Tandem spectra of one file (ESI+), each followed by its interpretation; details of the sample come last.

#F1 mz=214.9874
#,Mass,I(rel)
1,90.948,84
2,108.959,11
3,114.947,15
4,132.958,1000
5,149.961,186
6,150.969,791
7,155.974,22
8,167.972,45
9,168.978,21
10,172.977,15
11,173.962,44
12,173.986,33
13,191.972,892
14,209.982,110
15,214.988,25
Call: Reads as inorganic or metal-containing ion. Confidence 0.80. Retention 988 s.

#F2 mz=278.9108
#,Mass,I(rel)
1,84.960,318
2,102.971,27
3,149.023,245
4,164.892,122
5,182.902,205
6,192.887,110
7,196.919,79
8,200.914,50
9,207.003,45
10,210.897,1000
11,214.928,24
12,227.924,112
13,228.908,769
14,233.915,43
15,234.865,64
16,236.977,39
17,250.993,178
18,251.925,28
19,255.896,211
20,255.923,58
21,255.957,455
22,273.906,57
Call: Reads as inorganic or metal-containing ion. Confidence 0.80. Retention 909 s.

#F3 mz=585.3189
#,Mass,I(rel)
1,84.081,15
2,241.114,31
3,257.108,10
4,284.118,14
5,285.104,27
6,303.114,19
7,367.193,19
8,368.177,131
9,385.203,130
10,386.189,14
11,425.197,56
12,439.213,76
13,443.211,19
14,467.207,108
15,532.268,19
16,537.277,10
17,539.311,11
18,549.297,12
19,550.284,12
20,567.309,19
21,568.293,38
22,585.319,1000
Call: Losses from the precursor: NH3 to 568.293, H2O to 567.309. Formula: undetermined. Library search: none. Retention 97 s.

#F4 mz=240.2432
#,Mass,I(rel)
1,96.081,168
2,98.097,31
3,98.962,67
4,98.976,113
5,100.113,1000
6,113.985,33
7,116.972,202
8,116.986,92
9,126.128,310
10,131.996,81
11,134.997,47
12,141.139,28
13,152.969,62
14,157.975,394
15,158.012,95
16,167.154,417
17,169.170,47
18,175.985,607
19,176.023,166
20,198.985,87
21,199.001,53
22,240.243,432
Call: Tentative composition C14H30N3+. The call may need more than this one scan. Confidence 0.69. Retention 909 s.

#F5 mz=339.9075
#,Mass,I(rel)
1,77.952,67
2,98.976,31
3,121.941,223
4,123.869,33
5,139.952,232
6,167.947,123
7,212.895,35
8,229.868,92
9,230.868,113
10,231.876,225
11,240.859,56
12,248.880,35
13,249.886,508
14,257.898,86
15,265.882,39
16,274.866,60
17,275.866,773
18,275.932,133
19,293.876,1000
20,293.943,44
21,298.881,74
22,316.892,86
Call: Reads as inorganic or metal-containing ion. Confidence 0.80. Retention 909 s.

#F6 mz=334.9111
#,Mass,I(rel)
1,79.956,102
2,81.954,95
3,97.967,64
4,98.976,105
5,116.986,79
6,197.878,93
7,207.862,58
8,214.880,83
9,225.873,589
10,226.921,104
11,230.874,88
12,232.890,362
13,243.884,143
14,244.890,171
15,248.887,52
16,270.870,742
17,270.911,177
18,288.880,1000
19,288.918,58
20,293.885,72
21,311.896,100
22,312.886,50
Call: Reads as inorganic or metal-containing ion. Confidence 0.80. Retention 908 s.

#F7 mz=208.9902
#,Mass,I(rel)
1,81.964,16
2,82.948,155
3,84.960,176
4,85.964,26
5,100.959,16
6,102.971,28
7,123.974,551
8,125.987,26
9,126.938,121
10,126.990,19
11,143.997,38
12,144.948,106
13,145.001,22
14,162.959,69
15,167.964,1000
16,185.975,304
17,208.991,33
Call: Reads as inorganic or metal-containing ion. Confidence 0.80. Retention 907 s.

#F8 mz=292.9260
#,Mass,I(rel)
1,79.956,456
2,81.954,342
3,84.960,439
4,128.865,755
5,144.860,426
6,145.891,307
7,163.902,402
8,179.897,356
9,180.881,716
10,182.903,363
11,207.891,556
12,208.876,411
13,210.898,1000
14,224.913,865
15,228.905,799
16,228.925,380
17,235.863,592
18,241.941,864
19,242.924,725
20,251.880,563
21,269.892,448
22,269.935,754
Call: Reads as inorganic or metal-containing ion. Confidence 0.80. Retention 910 s.

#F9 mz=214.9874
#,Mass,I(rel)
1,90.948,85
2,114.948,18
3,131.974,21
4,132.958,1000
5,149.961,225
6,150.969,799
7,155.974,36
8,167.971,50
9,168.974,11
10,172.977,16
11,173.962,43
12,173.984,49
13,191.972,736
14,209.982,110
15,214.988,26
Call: Reads as inorganic or metal-containing ion. Confidence 0.80. Retention 956 s.

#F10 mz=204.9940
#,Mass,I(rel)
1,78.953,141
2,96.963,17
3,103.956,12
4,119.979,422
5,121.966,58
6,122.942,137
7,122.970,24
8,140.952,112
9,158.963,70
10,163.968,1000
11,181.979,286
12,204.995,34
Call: Reads as inorganic or metal-containing ion. Confidence 0.80. Retention 907 s.

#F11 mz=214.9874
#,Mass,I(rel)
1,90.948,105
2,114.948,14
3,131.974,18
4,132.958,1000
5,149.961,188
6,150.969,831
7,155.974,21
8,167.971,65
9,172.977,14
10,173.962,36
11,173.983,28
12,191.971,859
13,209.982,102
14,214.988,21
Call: Reads as inorganic or metal-containing ion. Confidence 0.80. Retention 1041 s.

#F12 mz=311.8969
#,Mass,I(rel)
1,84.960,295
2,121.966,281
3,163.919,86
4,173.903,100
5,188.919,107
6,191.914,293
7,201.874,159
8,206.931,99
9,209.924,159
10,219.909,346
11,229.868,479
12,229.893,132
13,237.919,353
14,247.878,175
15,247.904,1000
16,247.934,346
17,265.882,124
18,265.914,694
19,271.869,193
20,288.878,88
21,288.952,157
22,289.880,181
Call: Reads as inorganic or metal-containing ion. Confidence 0.65. Retention 909 s.

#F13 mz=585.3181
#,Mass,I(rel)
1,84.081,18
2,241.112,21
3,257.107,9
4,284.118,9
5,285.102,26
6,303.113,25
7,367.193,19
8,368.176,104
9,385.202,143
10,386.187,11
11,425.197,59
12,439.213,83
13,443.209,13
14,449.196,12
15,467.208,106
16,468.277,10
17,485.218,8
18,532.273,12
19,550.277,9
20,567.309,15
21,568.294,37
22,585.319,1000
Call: Losses from the precursor: NH3 to 568.294, H2O to 567.309. Formula: undetermined. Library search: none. Retention 56 s.

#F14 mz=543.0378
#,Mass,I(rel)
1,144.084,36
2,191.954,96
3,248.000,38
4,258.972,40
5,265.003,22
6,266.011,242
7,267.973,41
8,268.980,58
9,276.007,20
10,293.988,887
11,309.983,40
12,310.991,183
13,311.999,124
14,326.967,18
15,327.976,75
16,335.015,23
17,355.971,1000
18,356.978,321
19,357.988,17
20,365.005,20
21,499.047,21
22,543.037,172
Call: Reads as inorganic or metal-containing ion. Confidence 0.80. Retention 613 s.

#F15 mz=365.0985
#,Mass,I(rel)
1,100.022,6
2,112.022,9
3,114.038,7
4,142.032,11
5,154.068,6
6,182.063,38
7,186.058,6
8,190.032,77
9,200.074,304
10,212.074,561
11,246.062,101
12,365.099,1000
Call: Fragments: 246.062 C10H16NO2S2+, 212.074 C10H14NO2S+, 200.074 C9H14NO2S+, 190.032 C10H8NOS+, 182.063 C9H12NOS+. Tentative composition C17H21N2O3S2+. Confidence 0.80. Retention 647 s.

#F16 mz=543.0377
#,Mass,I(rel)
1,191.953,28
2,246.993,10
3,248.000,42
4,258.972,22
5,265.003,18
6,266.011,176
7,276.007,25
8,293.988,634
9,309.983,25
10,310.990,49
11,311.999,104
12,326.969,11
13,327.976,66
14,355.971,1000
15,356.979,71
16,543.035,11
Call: Reads as inorganic or metal-containing ion. Confidence 0.80. Retention 576 s.

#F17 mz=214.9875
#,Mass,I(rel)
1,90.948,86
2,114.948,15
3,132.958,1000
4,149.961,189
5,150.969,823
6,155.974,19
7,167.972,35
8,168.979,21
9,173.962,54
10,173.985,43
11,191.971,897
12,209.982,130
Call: Reads as inorganic or metal-containing ion. Confidence 0.80. Retention 1073 s.

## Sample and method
Acquired on: Q Exactive
Sample: run type: standard; dose: 50; setting: pH 8; treatment: mixed metals added (Zn, Fe, Cu, Co, Ni, Mn); material: siderophore standard mixture
Data set: Siderophore Standard Mixture with mixed metal additions (Cu,Zn,Fe,Ni,Co,Mn)
Keywords: metal addition, siderophore, ionophore, copper, iron, zinc
